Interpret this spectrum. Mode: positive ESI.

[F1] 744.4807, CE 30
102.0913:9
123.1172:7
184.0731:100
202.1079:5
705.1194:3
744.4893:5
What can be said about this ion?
Probably PS 33:3, C39H70NO10P, as [M+H]+. (p = 0.70). RT = 247 s.
Annotated peaks: 202.1079: C9H16NO4+ | 184.0731: C5H15NO4P+ | 123.1172: C9H15+ | 102.0913: C5H12NO+

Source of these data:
Species: Caenorhabditis elegans
MS platform: Thermo Orbitrap ID-X Tribrid
Time: day 1 adult
Medium: NGM plates with OP50, 51 mM NaCl
Genotype: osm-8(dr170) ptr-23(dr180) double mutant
Material: whole worms (day 1 adults)
Method: positive mode lipidomics, C18
Sample metadata: sample source: C.Elegans tissue
Dataset: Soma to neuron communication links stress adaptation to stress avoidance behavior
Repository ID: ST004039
